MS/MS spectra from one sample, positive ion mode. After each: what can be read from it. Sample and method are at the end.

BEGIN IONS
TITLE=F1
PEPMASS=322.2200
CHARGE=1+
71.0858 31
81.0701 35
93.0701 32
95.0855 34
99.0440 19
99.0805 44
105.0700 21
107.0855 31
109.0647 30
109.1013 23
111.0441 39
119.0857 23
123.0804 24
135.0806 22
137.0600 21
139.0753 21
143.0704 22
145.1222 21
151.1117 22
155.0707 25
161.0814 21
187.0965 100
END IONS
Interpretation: Small ions: 119.0857 C9H11+, 109.1013 C8H13+, 107.0855 C8H11+, 105.0700 C8H9+, 95.0855 C7H11+, 93.0701 C7H9+, 81.0701 C6H9+, 71.0858 C5H11+. Tentative formulas, best first: C15H32NO6+ (91% of fragment height). Eluted at 3.7 min.

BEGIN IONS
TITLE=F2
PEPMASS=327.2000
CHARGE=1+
59.0496 10 C3H7O+
67.0546 13 C5H7+
69.0702 12 C5H9+
73.0286 16 C3H5O2+
81.0700 21 C6H9+
89.0597 100 C4H9O2+ (*CCOCCO)
93.0699 23 C7H9+
95.0855 20 C7H11+
99.0441 11 C5H7O2+
105.0699 10 C8H9+
107.0855 15 C8H11+
109.1012 11 C8H13+
119.0856 10 C9H11+
121.1011 14 C9H13+
123.0804 12 C8H11O+
125.0962 12 C8H13O+
133.0859 55 C6H13O3+ (*CCOCCOCCO)
133.1006 10 C10H13+
139.1117 10 C9H15O+
147.1166 12 C11H15+
177.1121 10 C8H17O4+ (*CCOCCOCCOCCO)
283.1750 12 C12H27O7+ (loss of C2H4O)
END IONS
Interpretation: [M+H]+ of C14H30O8, probably heptaethylene glycol, OCCOCCOCCOCCOCCOCCOCCO. Eluted at 3.7 min.
Possible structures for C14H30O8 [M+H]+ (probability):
heptaethylene glycol, OCCOCCOCCOCCOCCOCCOCCO, p=79%
none of these, p=21%

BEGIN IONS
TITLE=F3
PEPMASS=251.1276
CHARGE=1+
67.0547 9 C5H7+
71.0858 30 C5H11+
72.0811 9
73.0287 10 C3H5O2+
81.0700 11 C6H9+
93.0699 12 C7H9+
95.0855 18 C7H11+
99.0805 28 C6H11O+
105.0699 8 C8H9+
107.0854 11 C8H11+
109.1010 8 C8H13+
111.0805 20 C7H11O+
114.0913 21
121.1010 8 C9H13+
133.1011 10 C10H13+
138.0915 15
163.1118 14 C11H15O+ (loss of C3H4O3)
165.0910 100 C10H13O2+ (loss of C4H6O2)
191.1069 12 C12H15O2+ (loss of C2H4O2)
192.1742 10
209.1173 94 C12H17O3+ (loss of C2H2O)
233.1535 8
END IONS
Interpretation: C14H19O4+; most likely C14H18O4 as [M+H]+. No structure assigned. Eluted at 3.8 min.
Possible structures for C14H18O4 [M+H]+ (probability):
Trolox, Cc1c(C)c2c(c(C)c1O)CCC(C)(C(=O)O)O2, p=46%
Cc1c(C)c2c(c(C)c1O)CCC(C)(OC=O)O2, p=4%
COC(=O)C1CCc2c(C)c(O)c(C)c(C)c2O1, p=4%
none of these, p=46%

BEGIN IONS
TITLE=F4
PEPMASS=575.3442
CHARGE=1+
55.0547 18 C4H7+
59.0496 10 C3H7O+
67.0546 12 C5H7+
79.0544 10 C6H7+
81.0700 9 C6H9+
83.0856 19 C6H11+
97.1012 67 C7H13+
107.0855 21 C8H11+
109.1010 7 C8H13+
125.0961 100 C8H13O+
135.0804 10 C9H11O+
143.1067 13 C8H15O2+
153.0910 17 C9H13O2+
171.1016 18 C9H15O3+
189.1121 79 C9H17O4+
227.1278 73 C12H19O4+
245.1380 20 C12H21O5+
369.2272 30 C20H33O6+
387.2378 39 C20H35O7+
397.2222 9 C21H33O7+
415.2324 17 C21H35O8+
539.3213 9 C29H47O9+ (loss of 2 H2O)
END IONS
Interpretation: Best ion formula, uncertain: C29H51O11+. Eluted at 3.8 min.

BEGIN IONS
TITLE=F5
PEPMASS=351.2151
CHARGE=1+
71.0858 6 C5H11+
81.0700 6 C6H9+
87.0442 6 C4H7O2+
93.0699 7 C7H9+
95.0494 4 C6H7O+
95.0854 7 C7H11+
99.0439 5 C5H7O2+
99.0804 8 C6H11O+
107.0854 6 C8H11+
109.0649 4 C7H9O+
109.1013 6 C8H13+
119.0855 5 C9H11+
121.1012 4 C9H13+
125.0960 7 C8H13O+
147.1167 4 C11H15+
149.0576 7
149.0963 5 C10H13O+
225.1099 44
275.1630 6 C17H23O3+ (loss of C3H8O2)
291.1930 8
333.2056 5 C20H29O4+ (loss of H2O)
351.2144 100 precursor
END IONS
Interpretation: The ion is C20H31O5+. This scan alone may not settle the call. Eluted at 3.8 min.

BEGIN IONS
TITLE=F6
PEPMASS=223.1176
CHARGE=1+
71.0857 3
73.0287 100 C3H5O2+
81.0701 5 C6H9+
89.0597 49 C4H9O2+
93.0698 5 C7H9+
95.0491 4
95.0855 6 C7H11+
99.0804 3
107.0704 4
107.0856 5 C8H11+
109.0647 3
113.9638 9
121.1012 4
131.9742 4
133.0860 19 C6H13O3+ (loss of C3H6O3)
141.9586 7
155.9746 8
156.9824 3
159.9690 8
177.9565 6
195.1224 7 C8H19O5+ (loss of CO)
200.9720 8
END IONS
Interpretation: [M+H]+ of C9H18O6; best candidate, uncertain: 2-[2-[2-(2-hydroxyethoxy)ethoxy]ethoxy]ethyl formate, O=COCCOCCOCCOCCO. Class: Carboxylic acids and derivatives. Eluted at 3.8 min.
Possible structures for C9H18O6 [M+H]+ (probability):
2-[2-[2-(2-hydroxyethoxy)ethoxy]ethoxy]ethyl formate, O=COCCOCCOCCOCCO, p=54%
none of these, p=46%

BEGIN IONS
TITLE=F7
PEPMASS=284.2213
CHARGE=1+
67.0545 5 C5H7+
69.0703 5 C5H9+
71.0858 5 C5H11+
73.0287 21 C3H5O2+
81.0701 6 C6H9+
89.0597 58
93.0698 4 C7H9+
95.0855 8 C7H11+
107.0853 4 C8H11+
109.1012 6 C8H13+
114.1278 12 C7H16N+
121.1014 4 C9H13+
133.0859 32
168.1385 8 C10H18NO+
177.1121 5
186.1486 4 C10H20NO2+ (loss of C6H10O)
238.2164 17 C15H28NO+ (loss of CH2O2)
239.1488 23
256.2269 58 C15H30NO2+ (loss of CO)
257.2303 5
266.2110 27 C16H28NO2+ (loss of H2O)
284.2215 100 precursor
END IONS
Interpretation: Best ion formula, uncertain: C16H30NO3+. Eluted at 3.8 min.

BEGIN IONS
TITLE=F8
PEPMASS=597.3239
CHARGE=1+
71.0494 14 C4H7O+
81.0700 18 C6H9+
93.0698 15 C7H9+
95.0491 15 C6H7O+
95.0853 22 C7H11+
97.1011 21 C7H13+
99.0440 22 C5H7O2+
107.0855 28 C8H11+
109.0650 16 C7H9O+
109.1014 16 C8H13+
121.1013 16 C9H13+
123.0808 18 C8H11O+
125.0960 44 C8H13O+
127.0751 15 C7H11O2+
133.1010 14 C10H13+
147.1169 14 C11H15+
149.0961 16 C10H13O+
183.1007 17 C10H15O3+
211.0942 26 C9H16NaO4+
227.1280 19 C12H19O4+
409.2169 27
597.3229 100 precursor
END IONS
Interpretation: Best ion formula, uncertain: C29H50NaO11+. Eluted at 3.8 min.

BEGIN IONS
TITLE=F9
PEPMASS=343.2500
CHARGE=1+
67.0545 42 C5H7+
71.0858 41 C5H11+
81.0336 24 C5H5O+
81.0700 31 C6H9+
83.0856 31 C6H11+
93.0699 26 C7H9+
95.0491 24 C6H7O+
95.0855 29 C7H11+
97.1012 28 C7H13+
99.0804 33 C6H11O+
109.1012 80 C8H13+
121.1011 26 C9H13+
125.0961 32 C8H13O+
139.1117 39 C9H15O+
151.1117 23 C10H15O+
155.1066 44 C9H15O2+
157.1223 32 C9H17O2+
173.1173 100 C9H17O3+
193.1223 50
211.1329 25 C12H19O3+
275.2002 30 C18H27O2+ (loss of CH8O3)
293.2104 75 C18H29O3+ (loss of CH6O2)
END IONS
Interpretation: A weak lead: FA 18:2;O3 methyl ester, C19H34O5, [M+H]+. Eluted at 3.8 min.

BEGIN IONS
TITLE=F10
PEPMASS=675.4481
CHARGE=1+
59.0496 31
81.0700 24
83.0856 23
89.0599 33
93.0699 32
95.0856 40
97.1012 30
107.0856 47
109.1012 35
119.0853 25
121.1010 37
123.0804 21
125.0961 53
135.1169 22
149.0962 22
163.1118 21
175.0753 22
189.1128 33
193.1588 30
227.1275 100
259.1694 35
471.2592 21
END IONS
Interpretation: Small ions: 135.1169 C10H15+, 121.1010 C9H13+, 119.0853 C9H11+, 109.1012 C8H13+, 107.0856 C8H11+, 97.1012 C7H13+, 95.0856 C7H11+, 93.0699 C7H9+, 89.0599 C4H9O2+, 83.0856 C6H11+, 81.0700 C6H9+, 59.0496 C3H7O+. Tentative formulas, best first: C39H63O9+ (100% of fragment height). Eluted at 3.8 min.

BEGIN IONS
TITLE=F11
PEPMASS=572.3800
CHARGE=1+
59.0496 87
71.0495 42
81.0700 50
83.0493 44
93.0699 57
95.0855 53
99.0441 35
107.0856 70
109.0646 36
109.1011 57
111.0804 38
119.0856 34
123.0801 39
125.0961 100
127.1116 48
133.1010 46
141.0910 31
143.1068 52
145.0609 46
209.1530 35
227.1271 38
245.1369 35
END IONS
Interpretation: Small ions: 143.1068 C8H15O2+, 133.1010 C10H13+, 119.0856 C9H11+, 109.1011 C8H13+, 107.0856 C8H11+, 95.0855 C7H11+, 93.0699 C7H9+, 83.0493 C5H7O+, 81.0700 C6H9+, 71.0495 C4H7O+, 59.0496 C3H7O+. Tentative formulas, best first: C30H54NO9+ (95% of fragment height). Eluted at 3.8 min.

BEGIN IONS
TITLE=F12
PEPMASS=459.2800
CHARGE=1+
69.0337 7 C4H5O+
71.0494 7 C4H7O+
73.0287 14 C3H5O2+
81.0700 8 C6H9+
83.0491 6 C5H7O+
87.0441 8 C4H7O2+
89.0597 97 C4H9O2+
93.0699 12 C7H9+
95.0856 9 C7H11+
99.0440 10 C5H7O2+
99.0806 6 C6H11O+
107.0856 16 C8H11+
109.0647 6 C7H9O+
109.1014 8 C8H13+
119.0856 100 C9H11+
121.1015 7 C9H13+
123.0806 6 C8H11O+
125.0961 8 C8H13O+
133.0859 54 C6H13O3+
135.0805 29 C9H11O+
177.1125 12 C8H17O4+
459.2736 7
END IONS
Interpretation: [M+H]+ of C20H42O11; best candidate, uncertain: decaethylene glycol, OCCOCCOCCOCCOCCOCCOCCOCCOCCOCCO. This scan alone may not settle the call. Eluted at 3.8 min.
Possible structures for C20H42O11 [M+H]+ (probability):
decaethylene glycol, OCCOCCOCCOCCOCCOCCOCCOCCOCCOCCO, p=63%
none of these, p=37%

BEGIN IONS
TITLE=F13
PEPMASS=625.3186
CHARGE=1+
67.0545 4 C5H7+
81.0700 5 C6H9+
83.0855 6 C6H11+
93.0701 5 C7H9+
95.0854 5 C7H11+
97.1011 22 C7H13+
99.0440 5 C5H7O2+
107.0855 12 C8H11+
109.1011 6 C8H13+
121.1012 5 C9H13+
125.0961 34 C8H13O+
133.1009 4 C10H13+
135.0801 5 C9H11O+
143.1064 5 C8H15O2+
153.0908 5 C9H13O2+
171.1014 5 C9H15O3+
189.1122 16 C9H17O4+
211.0940 71 C9H16NaO4+
227.1276 34 C12H19O4+
437.2144 55
438.2192 7
625.3187 100 precursor
END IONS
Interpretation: Best ion formula, uncertain: C30H50NaO12+. Eluted at 3.8 min.

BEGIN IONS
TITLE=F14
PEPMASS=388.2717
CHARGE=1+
55.0183 4 C3H3O+
55.0547 5 C4H7+
59.0496 100 C3H7O+
81.0701 6 C6H9+
83.0856 5 C6H11+
85.0648 4 C5H9O+
89.0597 24 C4H9O2+
91.0542 12 C7H7+
93.0699 67 C7H9+
95.0491 6 C6H7O+
95.0855 5 C7H11+
101.0597 5 C5H9O2+
107.0853 4
111.0804 16 C7H11O+
121.1010 4 C9H13+
125.0960 4 C8H13O+
133.0859 14 C6H13O3+
177.1123 5 C8H17O4+
183.1017 5 C10H15O3+
227.1278 6 C12H19O4+
353.2315 4
371.2281 5
END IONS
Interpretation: C20H38NO6+; most likely C20H34O6 as [M+NH4]+. No structure assigned. Eluted at 3.8 min.

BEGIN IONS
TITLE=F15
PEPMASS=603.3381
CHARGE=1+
55.0547 19 C4H7+
59.0496 29 C3H7O+
67.0545 21 C5H7+
79.0544 16 C6H7+
81.0700 28 C6H9+
83.0856 23 C6H11+
93.0699 27 C7H9+
95.0855 28 C7H11+
97.1012 72 C7H13+
99.0438 17 C5H7O2+
107.0856 40 C8H11+
109.0647 16 C7H9O+
109.1013 21 C8H13+
123.0807 19 C8H11O+
125.0961 96 C8H13O+
153.0912 33 C9H13O2+
171.1016 18 C9H15O3+
189.1121 70 C9H17O4+
227.1279 100 C12H19O4+
245.1375 19 C12H21O5+
397.2237 37 C21H33O7+
415.2327 51 C21H35O8+
END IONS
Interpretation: Best ion formula, uncertain: C30H51O12+. Eluted at 3.9 min.

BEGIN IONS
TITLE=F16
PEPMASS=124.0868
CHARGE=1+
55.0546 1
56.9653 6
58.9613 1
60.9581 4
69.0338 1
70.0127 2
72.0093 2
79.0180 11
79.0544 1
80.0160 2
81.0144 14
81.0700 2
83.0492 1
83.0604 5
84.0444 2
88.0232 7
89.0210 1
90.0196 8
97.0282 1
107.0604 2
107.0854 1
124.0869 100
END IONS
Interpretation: Best ion formula, uncertain: C6H10N3+. Eluted at 3.9 min.

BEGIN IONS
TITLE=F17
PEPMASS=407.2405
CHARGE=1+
69.0701 6 C5H9+
71.0857 6 C5H11+
81.0700 15 C6H9+
93.0698 8 C7H9+
95.0489 6 C6H7O+
95.0856 13 C7H11+
97.0645 8 C6H9O+
99.0435 7 C5H7O2+
99.0803 8 C6H11O+
107.0857 14 C8H11+
109.0647 9 C7H9O+
109.1013 10 C8H13+
121.1012 12 C9H13+
123.0800 9 C8H11O+
125.0962 9 C8H13O+
133.1009 7 C10H13+
135.0802 7 C9H11O+
147.1167 6 C11H15+
149.0957 6 C10H13O+
153.0907 7 C9H13O2+
159.1168 6 C12H15+
407.2397 100 precursor
END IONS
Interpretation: Best ion formula, uncertain: C21H36NaO6+. This scan alone may not settle the call. Eluted at 3.9 min.
Possible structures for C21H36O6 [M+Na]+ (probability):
CCCCCC(=O)OC1C=C(CO)C(O)(CO)C2(C)C(O)CCC(C)(C)C12, p=14%
none of these, p=86%

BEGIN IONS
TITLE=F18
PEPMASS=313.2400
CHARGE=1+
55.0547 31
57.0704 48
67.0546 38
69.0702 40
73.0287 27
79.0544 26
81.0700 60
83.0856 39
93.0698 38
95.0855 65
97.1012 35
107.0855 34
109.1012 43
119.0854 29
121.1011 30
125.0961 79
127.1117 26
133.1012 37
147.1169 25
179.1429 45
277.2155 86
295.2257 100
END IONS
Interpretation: Small ions: 121.1011 C9H13+, 109.1012 C8H13+, 107.0855 C8H11+, 97.1012 C7H13+, 95.0855 C7H11+, 93.0698 C7H9+, 83.0856 C6H11+, 81.0700 C6H9+, 79.0544 C6H7+, 73.0287 C3H5O2+, 69.0702 C5H9+, 67.0546 C5H7+, 57.0704 C4H9+, 55.0547 C4H7+. Eluted at 3.9 min.

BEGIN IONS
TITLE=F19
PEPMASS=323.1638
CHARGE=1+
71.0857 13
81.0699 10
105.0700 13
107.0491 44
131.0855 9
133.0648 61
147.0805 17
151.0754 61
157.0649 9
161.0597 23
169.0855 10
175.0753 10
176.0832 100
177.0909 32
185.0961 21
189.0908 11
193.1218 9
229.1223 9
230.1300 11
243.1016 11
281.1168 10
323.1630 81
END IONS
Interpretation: Neutral losses: C3H6 to 281.1168. Tentative formulas, best first: C21H23O3+ (100% of fragment height). If C21H23O3+: fragments: 281.1168 C18H17O3+, 243.1016 C15H15O3+, 229.1223 C15H17O2+, 193.1218 C12H17O2+, 189.0908 C12H13O2+, 185.0961 C13H13O+, 177.0909 C11H13O2+, 175.0753 C11H11O2+, 169.0855 C9H13O3+, 161.0597 C10H9O2+, 157.0649 C11H9O+, 151.0754 C9H11O2+, 147.0805 C10H11O+, 133.0648 C9H9O+, 131.0855 C10H11+, 107.0491 C7H7O+, 105.0700 C8H9+, 81.0699 C6H9+, 71.0857 C5H11+. Eluted at 4.0 min.

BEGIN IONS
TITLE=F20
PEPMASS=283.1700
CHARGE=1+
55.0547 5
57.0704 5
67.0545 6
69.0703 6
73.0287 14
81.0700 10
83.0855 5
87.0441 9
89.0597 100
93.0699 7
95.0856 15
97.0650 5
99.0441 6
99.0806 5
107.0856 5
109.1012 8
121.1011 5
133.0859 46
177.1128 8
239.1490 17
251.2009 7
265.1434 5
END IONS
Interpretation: Small ions: 121.1011 C9H13+, 109.1012 C8H13+, 95.0856 C7H11+, 93.0699 C7H9+, 89.0597 C4H9O2+, 87.0441 C4H7O2+, 81.0700 C6H9+, 73.0287 C3H5O2+, 69.0703 C5H9+, 67.0545 C5H7+, 57.0704 C4H9+. Eluted at 4.0 min.

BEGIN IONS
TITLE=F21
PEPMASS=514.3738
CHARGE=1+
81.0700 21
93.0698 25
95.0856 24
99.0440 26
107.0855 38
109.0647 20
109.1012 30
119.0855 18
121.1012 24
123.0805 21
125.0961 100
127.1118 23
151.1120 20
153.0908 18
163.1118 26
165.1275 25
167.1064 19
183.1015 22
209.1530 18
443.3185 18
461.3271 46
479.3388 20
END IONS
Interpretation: Neutral losses: H2O + NH3 to 479.3388. Tentative formulas, best first: C28H52NO7+ (96% of fragment height). If C28H52NO7+: fragment formulas: 479.3388 C28H47O6+, 461.3271 C28H45O5+, 209.1530 C13H21O2+, 183.1015 C10H15O3+, 167.1064 C10H15O2+, 165.1275 C11H17O+, 163.1118 C11H15O+, 153.0908 C9H13O2+, 151.1120 C10H15O+, 127.1118 C8H15O+, 125.0961 C8H13O+, 123.0805 C8H11O+, 121.1012 C9H13+, 119.0855 C9H11+, 109.1012 C8H13+, 109.0647 C7H9O+, 107.0855 C8H11+, 99.0440 C5H7O2+, 95.0856 C7H11+, 93.0698 C7H9+, 81.0700 C6H9+. Eluted at 4.0 min.

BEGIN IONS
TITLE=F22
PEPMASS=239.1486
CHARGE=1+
57.0703 2
59.0495 7 C3H7O+
67.0545 2
69.0702 3
71.0858 2
73.0286 17 C3H5O2+
81.0699 3
87.0442 4
89.0597 100 C4H9O2+
93.0699 2
95.0854 3
105.0335 16 C7H5O+
107.0706 3
123.0805 2
133.0859 38 C6H13O3+
147.1170 2
151.0967 4
163.0753 14
177.1126 4 C8H17O4+ (loss of C2H6O2)
195.1232 12 C8H19O5+ (loss of C2H4O)
203.1795 3
239.1492 6 precursor
END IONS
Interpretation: [M+H]+ of C10H22O6; best candidate, uncertain: pentaethylene glycol, OCCOCCOCCOCCOCCO. Eluted at 4.0 min.
Possible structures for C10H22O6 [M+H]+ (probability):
pentaethylene glycol, OCCOCCOCCOCCOCCO, p=65%
none of these, p=35%

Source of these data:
Source given for the study: environmental samples
MS platform: Q Exactive
Study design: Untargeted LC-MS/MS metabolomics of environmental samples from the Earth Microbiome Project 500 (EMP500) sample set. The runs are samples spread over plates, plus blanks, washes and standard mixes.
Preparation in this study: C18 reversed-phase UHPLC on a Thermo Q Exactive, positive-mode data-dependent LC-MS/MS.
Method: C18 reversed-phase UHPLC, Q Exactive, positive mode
Dataset: EMP 500 Metabolomics
